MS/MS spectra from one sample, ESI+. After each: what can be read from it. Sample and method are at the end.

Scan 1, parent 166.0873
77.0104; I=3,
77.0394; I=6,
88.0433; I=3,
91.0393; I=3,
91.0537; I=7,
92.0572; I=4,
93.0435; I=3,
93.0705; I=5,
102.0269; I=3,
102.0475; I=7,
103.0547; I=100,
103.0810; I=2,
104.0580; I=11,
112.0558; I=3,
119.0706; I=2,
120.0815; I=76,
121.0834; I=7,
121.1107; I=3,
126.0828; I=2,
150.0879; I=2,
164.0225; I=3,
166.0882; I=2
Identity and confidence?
[M+H]+ of C9H11NO2; a weak lead is Phenylalanine, NC(Cc1ccccc1)C(=O)O or something close to it. (p = 0.53). RT = 0.7 min.
Ranked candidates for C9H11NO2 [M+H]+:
  36% Phenylalanine, NC(Cc1ccccc1)C(=O)O
  64% something else
Peak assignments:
  m/z 166.0882 C9H12NO2+ precursor
  m/z 120.0815 C8H10N+ (loss of CH2O2)
  m/z 103.0547 C8H7+ (loss of CH5NO2)
  m/z 93.0705 C7H9+ (loss of C2H3NO2)
  m/z 91.0537 C7H7+ (loss of C2H5NO2)
  m/z 77.0394 C6H5+ (loss of C3H7NO2)

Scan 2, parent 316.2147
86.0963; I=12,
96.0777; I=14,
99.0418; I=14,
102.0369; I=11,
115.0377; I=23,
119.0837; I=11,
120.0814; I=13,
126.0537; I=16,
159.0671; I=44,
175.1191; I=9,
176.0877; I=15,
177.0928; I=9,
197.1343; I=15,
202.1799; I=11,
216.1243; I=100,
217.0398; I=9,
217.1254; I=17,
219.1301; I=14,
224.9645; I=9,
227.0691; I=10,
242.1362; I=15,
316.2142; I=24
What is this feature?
Small ions: 86.0963 C5H12N+. RT = 1.7 min

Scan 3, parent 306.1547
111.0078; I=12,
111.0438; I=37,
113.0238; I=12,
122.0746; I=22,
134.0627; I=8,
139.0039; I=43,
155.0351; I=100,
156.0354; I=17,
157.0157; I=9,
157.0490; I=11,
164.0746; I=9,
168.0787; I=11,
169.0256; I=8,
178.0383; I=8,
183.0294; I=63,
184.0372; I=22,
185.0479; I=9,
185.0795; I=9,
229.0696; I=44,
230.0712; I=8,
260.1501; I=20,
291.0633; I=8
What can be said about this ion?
Tentative composition C13H24NO7+. This scan alone may not settle the call. RT = 0.7 min

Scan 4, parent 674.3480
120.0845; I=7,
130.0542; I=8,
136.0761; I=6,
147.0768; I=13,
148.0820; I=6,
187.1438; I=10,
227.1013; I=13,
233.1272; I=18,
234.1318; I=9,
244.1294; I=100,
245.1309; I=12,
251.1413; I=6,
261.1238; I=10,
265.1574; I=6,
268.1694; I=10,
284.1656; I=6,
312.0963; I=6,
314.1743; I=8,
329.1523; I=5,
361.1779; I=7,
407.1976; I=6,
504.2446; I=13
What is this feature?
Tentative composition C32H48N7O9+. (p = 0.52). RT = 1.8 min.
Ranked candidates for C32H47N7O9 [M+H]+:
  15% CC(N)C(=O)NC(C(=O)N1CCCC1C(=O)NC(Cc1ccc(O)cc1)C(=O)N1CCCC1C(=O)NC(CCC(N)=O)C(=O)O)C(C)C
  85% something else
Peak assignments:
  m/z 407.1976 C24H27N2O4+
  m/z 284.1656 C18H22NO2+
  m/z 268.1694 C18H22NO+
  m/z 261.1238 C14H17N2O3+
  m/z 187.1438 C9H19N2O2+
  m/z 147.0768 C5H11N2O3+
  m/z 136.0761 C8H10NO+

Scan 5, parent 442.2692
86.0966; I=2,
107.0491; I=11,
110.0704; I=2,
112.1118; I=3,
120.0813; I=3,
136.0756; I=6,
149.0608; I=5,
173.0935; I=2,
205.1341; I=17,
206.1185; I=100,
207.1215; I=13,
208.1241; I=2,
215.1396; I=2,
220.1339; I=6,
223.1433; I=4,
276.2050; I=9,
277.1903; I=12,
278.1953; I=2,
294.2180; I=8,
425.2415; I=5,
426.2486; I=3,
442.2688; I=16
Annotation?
C25H36N3O4+; most likely C25H35N3O4 as [M+H]+. No structure assigned. Likely class: Phenols. (p = 0.85). RT = 1.9 min.
Ranked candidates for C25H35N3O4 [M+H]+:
  11% NCCCCN(CCCNC(=O)CCc1ccc(O)cc1)C(=O)CCc1ccc(O)cc1 (in silico)
  5% O=C(CCc1ccc(O)cc1)NCCCCNCCCNC(=O)CCc1ccc(O)cc1 (in silico)
  84% something else
Peak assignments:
  m/z 442.2688 C25H36N3O4+ precursor
  m/z 425.2415 C25H33N2O4+ (loss of NH3)
  m/z 294.2180 C16H28N3O2+
  m/z 277.1903 C16H25N2O2+
  m/z 220.1339 C13H18NO2+
  m/z 206.1185 C12H16NO2+
  m/z 205.1341 C12H17N2O+
  m/z 149.0608 C9H9O2+
  m/z 136.0756 C8H10NO+
  m/z 107.0491 C7H7O+

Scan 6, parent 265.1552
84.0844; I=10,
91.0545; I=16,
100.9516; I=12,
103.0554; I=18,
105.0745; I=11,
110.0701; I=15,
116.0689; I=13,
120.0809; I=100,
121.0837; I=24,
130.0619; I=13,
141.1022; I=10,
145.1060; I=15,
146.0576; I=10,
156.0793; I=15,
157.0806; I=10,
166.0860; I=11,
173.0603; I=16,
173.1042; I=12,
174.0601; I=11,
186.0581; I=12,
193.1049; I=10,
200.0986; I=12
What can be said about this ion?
Tentative composition C14H21N2O3+. This scan alone may not settle the call. RT = 1.8 min

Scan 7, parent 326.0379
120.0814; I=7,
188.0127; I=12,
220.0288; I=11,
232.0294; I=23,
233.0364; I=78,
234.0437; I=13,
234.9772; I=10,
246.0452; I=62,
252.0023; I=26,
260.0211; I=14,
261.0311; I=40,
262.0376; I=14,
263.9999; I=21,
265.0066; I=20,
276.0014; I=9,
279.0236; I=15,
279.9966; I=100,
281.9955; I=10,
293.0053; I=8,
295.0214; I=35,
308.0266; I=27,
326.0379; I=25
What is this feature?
Likely Urothion, CSc1c(C(O)CO)sc2nc3nc(N)[nH]c(=O)c3nc12 (C11H11N5O3S2, [M+H]+). (p = 0.77). RT = 1.6 min.
Ranked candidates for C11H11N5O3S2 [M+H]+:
  77% Urothion, CSc1c(C(O)CO)sc2nc3nc(N)[nH]c(=O)c3nc12
  23% something else
Peak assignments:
  m/z 326.0379 C11H12N5O3S2+ precursor
  m/z 308.0266 C11H10N5O2S2+ (loss of H2O)
  m/z 279.9966 C9H6N5O2S2+ (loss of C2H6O)
  m/z 279.0236 C10H9N5OS2+•
  m/z 276.0014 C10H6N5OS2+ (loss of CH6O2)
  m/z 263.9999 C9H6N5OS2+ (loss of C2H6O2)
  m/z 261.0311 C10H7N5O2S+•
  m/z 246.0452 C10H8N5OS+ (loss of CH4O2S)
  m/z 234.0437 C9H8N5OS+ (loss of C2H4O2S)
  m/z 233.0364 C9H7N5OS+•
  m/z 232.0294 C9H6N5OS+ (loss of C2H6O2S)
  m/z 220.0288 C8H6N5OS+
  m/z 188.0127 C5H6N3O3S+
  m/z 120.0814 C8H10N+

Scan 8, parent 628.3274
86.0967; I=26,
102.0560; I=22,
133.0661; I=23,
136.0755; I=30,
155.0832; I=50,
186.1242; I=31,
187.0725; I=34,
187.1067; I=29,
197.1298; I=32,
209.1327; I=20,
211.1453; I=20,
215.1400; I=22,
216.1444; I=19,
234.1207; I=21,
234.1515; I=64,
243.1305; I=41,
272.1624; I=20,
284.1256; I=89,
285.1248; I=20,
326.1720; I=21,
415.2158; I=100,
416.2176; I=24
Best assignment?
C27H46N7O10+; most likely C27H45N7O10 as [M+H]+. No structure assigned. This scan alone may not settle the call. (p = 0.84). RT = 1.9 min.
Peak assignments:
  m/z 415.2158 C13H31N6O9+
  m/z 285.1248 C16H17N2O3+
  m/z 272.1624 C13H18N7+
  m/z 243.1305 C6H19N4O6+
  m/z 234.1207 C7H16N5O4+
  m/z 215.1400 C10H19N2O3+
  m/z 211.1453 C11H19N2O2+
  m/z 209.1327 C16H17+
  m/z 197.1298 C10H17N2O2+
  m/z 186.1242 C8H16N3O2+
  m/z 136.0755 C8H10NO+
  m/z 102.0560 C4H8NO2+
  m/z 86.0967 C5H12N+

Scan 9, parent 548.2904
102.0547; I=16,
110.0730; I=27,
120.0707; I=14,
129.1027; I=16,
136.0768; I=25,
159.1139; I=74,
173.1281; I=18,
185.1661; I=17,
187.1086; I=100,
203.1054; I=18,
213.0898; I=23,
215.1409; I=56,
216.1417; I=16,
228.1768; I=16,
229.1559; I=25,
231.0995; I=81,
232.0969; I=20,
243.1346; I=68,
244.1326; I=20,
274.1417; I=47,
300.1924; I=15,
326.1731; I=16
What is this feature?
C23H42N5O10+; most likely C23H41N5O10 as [M+H]+. No structure assigned. This scan alone may not settle the call. (p = 0.86). RT = 1.8 min.
Ranked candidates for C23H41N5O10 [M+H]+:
  11% CC(C)CC(NC(=O)C(NC(=O)C(N)CO)C(C)C)C(=O)NC(CCC(=O)O)C(=O)NC(C(=O)O)C(C)O (in silico)
  89% something else
Peak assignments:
  m/z 300.1924 C14H26N3O4+
  m/z 244.1326 C15H18NO2+
  m/z 243.1346 C11H19N2O4+
  m/z 232.0969 C13H14NO3+
  m/z 231.0995 C12H13N3O2+•
  m/z 229.1559 C11H21N2O3+
  m/z 215.1409 C13H17N3+•
  m/z 213.0898 C12H11N3O+•
  m/z 203.1054 C11H13N3O+•
  m/z 187.1086 C8H15N2O3+
  m/z 185.1661 C10H21N2O+
  m/z 173.1281 C8H17N2O2+
  m/z 159.1139 C7H15N2O2+
  m/z 136.0768 C8H10NO+
  m/z 129.1027 C6H13N2O+
  m/z 102.0547 C4H8NO2+

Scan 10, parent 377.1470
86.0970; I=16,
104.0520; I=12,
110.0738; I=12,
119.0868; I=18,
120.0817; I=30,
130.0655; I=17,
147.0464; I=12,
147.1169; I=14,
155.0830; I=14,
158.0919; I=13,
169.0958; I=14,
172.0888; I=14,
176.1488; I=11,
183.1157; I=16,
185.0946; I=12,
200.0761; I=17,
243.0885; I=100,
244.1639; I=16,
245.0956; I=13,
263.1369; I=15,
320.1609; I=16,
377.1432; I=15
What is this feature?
Tentative composition C20H22N2NaO4+. (p = 0.54). RT = 1.9 min.
Peak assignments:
  m/z 377.1432 C20H22N2NaO4+ precursor
  m/z 243.0885 C15H12N2Na+
  m/z 185.0946 C11H14NaO+
  m/z 172.0888 C12H12O+•
  m/z 169.0958 C6H14N2NaO2+
  m/z 147.1169 C11H15+
  m/z 130.0655 C9H8N+
  m/z 120.0817 C8H10N+
  m/z 86.0970 C5H12N+

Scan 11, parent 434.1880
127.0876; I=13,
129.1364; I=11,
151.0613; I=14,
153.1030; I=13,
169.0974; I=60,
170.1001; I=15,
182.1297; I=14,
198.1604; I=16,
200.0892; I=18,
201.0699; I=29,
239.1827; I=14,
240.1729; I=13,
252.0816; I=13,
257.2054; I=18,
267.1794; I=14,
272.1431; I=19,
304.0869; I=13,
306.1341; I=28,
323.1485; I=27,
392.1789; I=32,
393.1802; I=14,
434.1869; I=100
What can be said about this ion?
C17H32N5O4S2+; most likely C17H31N5O4S2 as [M+H]+. No structure assigned. This scan alone may not settle the call. (p = 0.80). RT = 0.6 min.
Peak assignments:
  m/z 434.1869 C17H32N5O4S2+ precursor
  m/z 392.1789 C15H30N5O3S2+ (loss of C2H2O)
  m/z 323.1485 C16H25N3S2+•
  m/z 272.1431 C12H22N3O2S+
  m/z 257.2054 C14H29N2S+
  m/z 198.1604 C10H20N3O+
  m/z 182.1297 C9H16N3O+
  m/z 169.0974 C8H13N2O2+
  m/z 153.1030 C8H13N2O+
  m/z 127.0876 C6H11N2O+

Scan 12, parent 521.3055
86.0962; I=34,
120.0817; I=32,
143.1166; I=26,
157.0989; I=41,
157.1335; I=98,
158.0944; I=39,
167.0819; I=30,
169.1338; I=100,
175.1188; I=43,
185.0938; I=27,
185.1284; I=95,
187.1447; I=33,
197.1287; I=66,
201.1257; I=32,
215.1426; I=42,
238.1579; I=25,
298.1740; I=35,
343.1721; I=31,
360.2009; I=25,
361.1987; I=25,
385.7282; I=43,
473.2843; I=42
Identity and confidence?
Small ions: 169.1338 C9H17N2O+, 120.0817 C8H10N+, 86.0962 C5H12N+. Commonly read as 120.0817 (phenylalanine immonium), 86.0962 (leucine or isoleucine immonium), though other structures fit. RT = 1.9 min

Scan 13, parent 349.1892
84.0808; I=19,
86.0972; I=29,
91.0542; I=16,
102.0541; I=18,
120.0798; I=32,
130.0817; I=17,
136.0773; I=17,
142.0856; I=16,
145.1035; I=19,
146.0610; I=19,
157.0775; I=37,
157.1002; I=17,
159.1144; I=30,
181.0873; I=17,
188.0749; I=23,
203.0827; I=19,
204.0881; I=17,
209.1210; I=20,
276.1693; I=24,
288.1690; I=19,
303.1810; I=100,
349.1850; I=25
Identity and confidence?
Small ions: 91.0542 C7H7+, 86.0972 C5H12N+, 84.0808 C5H10N+. Commonly read as 91.0542 (benzyl or tropylium), 86.0972 (leucine or isoleucine immonium), 84.0808 (lysine or pipecolate immonium), though other structures fit. RT = 1.8 min

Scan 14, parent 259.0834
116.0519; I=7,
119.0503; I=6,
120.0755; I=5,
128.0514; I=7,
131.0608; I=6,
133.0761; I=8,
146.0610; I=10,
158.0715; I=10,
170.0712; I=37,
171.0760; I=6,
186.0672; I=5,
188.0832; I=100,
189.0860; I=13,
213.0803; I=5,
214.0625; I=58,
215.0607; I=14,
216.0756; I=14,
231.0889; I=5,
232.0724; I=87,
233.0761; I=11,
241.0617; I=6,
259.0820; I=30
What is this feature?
C12H11N4O3+; most likely C12H10N4O3 as [M+H]+. No structure assigned. Likely class: Pteridines and derivatives. (p = 0.96). RT = 1.8 min.
Ranked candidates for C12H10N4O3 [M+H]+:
  30% 11-hydroxylumichrome, Cc1cc2nc3[nH]c(=O)[nH]c(=O)c3nc2cc1CO
  6% 8-(hydroxymethyl)-7-methyl-1H-benzo[g]pteridine-2,4-dione, Cc1cc2nc3c(=O)[nH]c(=O)nc-3[nH]c2cc1CO (in silico)
  64% something else
Peak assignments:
  m/z 259.0820 C12H11N4O3+ precursor
  m/z 232.0724 C11H10N3O3+ (loss of HCN)
  m/z 231.0889 C11H11N4O2+ (loss of CO)
  m/z 214.0625 C11H8N3O2+ (loss of CH3NO)
  m/z 186.0672 C10H8N3O+ (loss of C2H3NO2)
  m/z 170.0712 C10H8N3+ (loss of C2H3NO3)
  m/z 158.0715 C9H8N3+
  m/z 146.0610 C9H8NO+
  m/z 133.0761 C8H9N2+
  m/z 131.0608 C8H7N2+

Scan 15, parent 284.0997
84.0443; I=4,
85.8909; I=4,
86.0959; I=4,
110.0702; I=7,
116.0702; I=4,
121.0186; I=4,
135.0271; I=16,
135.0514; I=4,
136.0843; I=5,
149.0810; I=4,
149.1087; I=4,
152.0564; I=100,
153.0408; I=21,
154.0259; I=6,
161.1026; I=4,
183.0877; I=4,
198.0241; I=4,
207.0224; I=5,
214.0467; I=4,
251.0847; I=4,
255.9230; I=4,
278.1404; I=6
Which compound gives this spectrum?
C10H14N5O5+; most likely C10H13N5O5 as [M+H]+. No structure assigned. This scan alone may not settle the call. (p = 0.80). RT = 0.6 min.
Ranked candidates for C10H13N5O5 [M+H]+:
  31% Guanosine, Nc1nc2c(ncn2C2OC(CO)C(O)C2O)c(=O)[nH]1
  3% Crotonoside, Nc1nc(O)nc2c1ncn2C1OC(CO)C(O)C1O
  3% 7-beta-Ribofuranosylguanine, Nc1nc2ncn(C3OC(CO)C(O)C3O)c2c(=O)[nH]1
  63% something else
Peak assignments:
  m/z 214.0467 C7H8N3O5+ (loss of C3H6N2)
  m/z 183.0877 C7H11N4O2+
  m/z 153.0408 C5H5N4O2+
  m/z 152.0564 C5H6N5O+
  m/z 116.0702 C5H10NO2+
  m/z 84.0443 C4H6NO+

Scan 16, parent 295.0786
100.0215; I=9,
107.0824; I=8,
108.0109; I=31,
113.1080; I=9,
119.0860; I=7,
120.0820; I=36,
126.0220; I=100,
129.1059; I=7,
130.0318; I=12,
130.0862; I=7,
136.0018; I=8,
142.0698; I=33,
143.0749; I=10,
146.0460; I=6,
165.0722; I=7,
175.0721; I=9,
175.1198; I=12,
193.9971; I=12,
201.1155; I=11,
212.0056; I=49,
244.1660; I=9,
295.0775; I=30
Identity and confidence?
Tentative composition C10H19N2O4S2+. This scan alone may not settle the call. (p = 0.73). RT = 1.9 min.
Ranked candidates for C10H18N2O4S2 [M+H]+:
  30% CCC(C)C1=NC(C(=O)NCCS(=O)(=O)O)CS1
  70% something else
Peak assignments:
  m/z 295.0775 C10H19N2O4S2+ precursor
  m/z 212.0056 C5H10NO4S2+ (loss of C5H9N)
  m/z 193.9971 C8H6N2S2+•
  m/z 175.0721 C6H11N2O4+
  m/z 130.0862 C6H12NO2+
  m/z 130.0318 C5H8NOS+
  m/z 126.0220 C2H8NO3S+
  m/z 119.0860 C9H11+
  m/z 113.1080 C6H13N2+
  m/z 108.0109 C2H6NO2S+
  m/z 107.0824 C3H11N2O2+
  m/z 100.0215 C4H6NS+

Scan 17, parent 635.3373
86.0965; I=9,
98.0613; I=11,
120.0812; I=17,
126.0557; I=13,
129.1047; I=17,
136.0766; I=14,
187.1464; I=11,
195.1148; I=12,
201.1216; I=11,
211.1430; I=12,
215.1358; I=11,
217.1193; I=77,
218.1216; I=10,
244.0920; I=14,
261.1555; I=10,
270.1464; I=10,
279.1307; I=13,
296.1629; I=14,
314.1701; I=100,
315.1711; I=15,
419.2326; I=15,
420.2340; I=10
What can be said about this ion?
Tentative composition C30H47N6O9+. This scan alone may not settle the call. (p = 0.73). RT = 1.9 min.
Peak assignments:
  m/z 420.2340 C18H34N3O8+
  m/z 419.2326 C23H33NO6+•
  m/z 279.1307 C9H19N4O6+
  m/z 261.1555 C10H21N4O4+
  m/z 211.1430 C9H17N5O+•
  m/z 136.0766 C8H10NO+
  m/z 126.0557 C6H8NO2+
  m/z 120.0812 C8H10N+
  m/z 86.0965 C5H12N+

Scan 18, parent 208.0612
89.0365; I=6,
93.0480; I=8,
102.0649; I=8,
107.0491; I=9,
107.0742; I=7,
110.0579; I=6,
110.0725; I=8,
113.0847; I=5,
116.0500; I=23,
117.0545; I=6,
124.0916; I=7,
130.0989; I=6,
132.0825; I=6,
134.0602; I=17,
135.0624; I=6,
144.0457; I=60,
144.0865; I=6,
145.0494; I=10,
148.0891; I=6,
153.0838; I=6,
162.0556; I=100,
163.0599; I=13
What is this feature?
Ion formula C10H10NO4+; adduct and structure open. This scan alone may not settle the call. (p = 0.97). RT = 1.7 min.
Peak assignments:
  m/z 162.0556 C9H8NO2+ (loss of CH2O2)
  m/z 134.0602 C8H8NO+ (loss of C2H2O3)
  m/z 116.0500 C8H6N+ (loss of C2H4O4)
  m/z 107.0491 C7H7O+

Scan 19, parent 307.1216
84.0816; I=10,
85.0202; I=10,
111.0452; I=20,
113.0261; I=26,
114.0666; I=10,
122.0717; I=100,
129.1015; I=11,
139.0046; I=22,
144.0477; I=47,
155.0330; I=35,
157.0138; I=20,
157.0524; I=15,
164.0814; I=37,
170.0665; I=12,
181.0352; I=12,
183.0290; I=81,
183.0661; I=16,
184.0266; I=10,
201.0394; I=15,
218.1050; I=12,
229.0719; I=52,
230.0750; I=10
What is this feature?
Tentative composition C14H19N4O2S+. (p = 0.54). RT = 0.7 min.
Ranked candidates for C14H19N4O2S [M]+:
  16% CC(=O)OCCc1sc[n+](Cc2cnc(C)nc2N)c1C
  4% CC(=O)Nc1ccc(C[n+]2csc(CCO)c2C)c(N)n1
  80% something else
Peak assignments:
  m/z 229.0719 C11H9N4O2+ (loss of C3H10S)
  m/z 218.1050 C12H14N2O2+•
  m/z 183.0661 C10H7N4+
  m/z 164.0814 C8H10N3O+
  m/z 157.0524 C10H7NO+•
  m/z 144.0477 C6H10NOS+
  m/z 129.1015 C6H13N2O+
  m/z 122.0717 C6H8N3+
  m/z 114.0666 C4H8N3O+
  m/z 84.0816 C5H10N+

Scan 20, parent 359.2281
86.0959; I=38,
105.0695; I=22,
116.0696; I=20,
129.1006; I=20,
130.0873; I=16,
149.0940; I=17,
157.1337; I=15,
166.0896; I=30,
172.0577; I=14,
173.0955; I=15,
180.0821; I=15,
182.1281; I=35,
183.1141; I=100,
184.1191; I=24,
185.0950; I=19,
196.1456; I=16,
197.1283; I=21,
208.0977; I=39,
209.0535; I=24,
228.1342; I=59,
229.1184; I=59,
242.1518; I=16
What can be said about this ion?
C16H31N4O5+; most likely C16H30N4O5 as [M+H]+. No structure assigned. This scan alone may not settle the call. (p = 0.93). RT = 1.8 min.
Ranked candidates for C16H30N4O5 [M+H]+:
  17% Ile-Gln-Val, CCC(C)C(N)C(=O)NC(CCC(N)=O)C(=O)NC(C(=O)O)C(C)C
  8% Leu-Gln-Val, CC(C)CC(N)C(=O)NC(CCC(N)=O)C(=O)NC(C(=O)O)C(C)C
  75% something else
Peak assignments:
  m/z 229.1184 C10H17N2O4+
  m/z 228.1342 C10H18N3O3+
  m/z 197.1283 C10H17N2O2+
  m/z 185.0950 C11H11N3+•
  m/z 182.1281 C9H16N3O+
  m/z 173.0955 C12H13O+
  m/z 157.1337 C8H17N2O+
  m/z 149.0940 C8H11N3+•
  m/z 130.0873 C6H12NO2+
  m/z 105.0695 C8H9+
  m/z 86.0959 C5H12N+

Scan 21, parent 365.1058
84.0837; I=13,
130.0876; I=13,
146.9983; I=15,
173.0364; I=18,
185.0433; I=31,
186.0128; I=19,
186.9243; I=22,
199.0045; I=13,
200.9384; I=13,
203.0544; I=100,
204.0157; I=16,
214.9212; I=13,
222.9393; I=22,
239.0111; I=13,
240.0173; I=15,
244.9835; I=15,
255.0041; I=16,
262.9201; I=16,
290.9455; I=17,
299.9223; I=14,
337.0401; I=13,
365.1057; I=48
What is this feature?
Ion formula C12H22NaO11+; adduct and structure open. This scan alone may not settle the call. Much of the strong signal is not assigned to this ion. RT = 0.3 min

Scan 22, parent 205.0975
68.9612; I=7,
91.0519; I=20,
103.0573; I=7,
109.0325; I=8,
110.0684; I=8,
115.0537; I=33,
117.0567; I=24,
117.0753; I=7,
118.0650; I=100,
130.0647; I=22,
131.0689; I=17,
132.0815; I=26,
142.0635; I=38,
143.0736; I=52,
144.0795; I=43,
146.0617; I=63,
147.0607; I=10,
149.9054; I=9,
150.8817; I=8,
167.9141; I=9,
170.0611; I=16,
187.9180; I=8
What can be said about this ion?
C11H13N2O2+; most likely C11H12N2O2 as [M+H]+. No structure assigned. This scan alone may not settle the call. (p = 0.92). RT = 1.2 min.
Ranked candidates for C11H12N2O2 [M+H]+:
  30% Tryptophan, NC(Cc1c[nH]c2ccccc12)C(=O)O
  70% something else
Peak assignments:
  m/z 170.0611 C11H8NO+ (loss of H2O + NH3)
  m/z 143.0736 C10H9N+•
  m/z 132.0815 C9H10N+ (loss of C2H3NO2)
  m/z 130.0647 C9H8N+ (loss of C2H5NO2)
  m/z 118.0650 C8H8N+ (loss of C3H5NO2)
  m/z 117.0567 C8H7N+•
  m/z 115.0537 C9H7+ (loss of C2H6N2O2)

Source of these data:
Source: Mus musculus
Instrument: impact
Study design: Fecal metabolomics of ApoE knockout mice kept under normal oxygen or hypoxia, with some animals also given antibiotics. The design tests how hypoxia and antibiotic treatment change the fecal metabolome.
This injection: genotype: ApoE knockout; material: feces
Data set: ApoE-Knockout Mice Hypoxia Antibiotics
MassIVE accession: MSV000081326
